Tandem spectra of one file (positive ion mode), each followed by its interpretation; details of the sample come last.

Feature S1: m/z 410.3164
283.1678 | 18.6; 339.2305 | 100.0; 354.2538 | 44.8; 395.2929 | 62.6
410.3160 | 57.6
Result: Losses from the precursor: C4H8 to 354.2538. Candidate ion formulas, none certain: C24H45NO2P+, score 0.08. Retention 12.3 min.

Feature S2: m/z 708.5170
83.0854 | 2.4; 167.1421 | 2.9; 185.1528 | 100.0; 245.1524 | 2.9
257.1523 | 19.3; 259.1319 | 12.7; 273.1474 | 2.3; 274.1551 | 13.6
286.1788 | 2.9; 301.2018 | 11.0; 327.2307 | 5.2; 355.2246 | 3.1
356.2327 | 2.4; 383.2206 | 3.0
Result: Candidate ion formulas, none certain: C44H70NO6+, score 0.72. Under C44H70NO6+: fragment formulas: 327.2307 C22H31O2+, 259.1319 C16H19O3+, 257.1523 C17H21O2+, 185.1528 C11H21O2+. Retention 12.4 min.

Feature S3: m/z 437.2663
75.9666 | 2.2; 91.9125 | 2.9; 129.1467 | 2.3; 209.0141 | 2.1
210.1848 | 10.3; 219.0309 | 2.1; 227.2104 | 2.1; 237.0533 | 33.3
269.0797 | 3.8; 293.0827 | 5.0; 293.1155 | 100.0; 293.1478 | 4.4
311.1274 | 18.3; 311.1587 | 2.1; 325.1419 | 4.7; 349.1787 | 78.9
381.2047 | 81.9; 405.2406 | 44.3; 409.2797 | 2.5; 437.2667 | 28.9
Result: Tentative composition C28H37O4+. Retention 12.6 min.
Fragment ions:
437.2667 = C28H37O4+ (precursor)
405.2406 = C27H33O3+ loss of CH4O
381.2047 = C24H29O4+ loss of C4H8
349.1787 = C23H25O3+ loss of C5H12O
325.1419 = C20H21O4+ loss of C8H16
311.1274 = C19H19O4+ loss of C9H18
293.1155 = C19H17O3+ loss of C9H20O
237.0533 = C15H9O3+

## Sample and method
MS platform: Q Exactive
Study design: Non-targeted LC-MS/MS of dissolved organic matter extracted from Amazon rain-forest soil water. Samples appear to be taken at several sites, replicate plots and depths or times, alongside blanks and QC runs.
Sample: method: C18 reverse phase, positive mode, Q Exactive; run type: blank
Data set: Soil DOM
Repository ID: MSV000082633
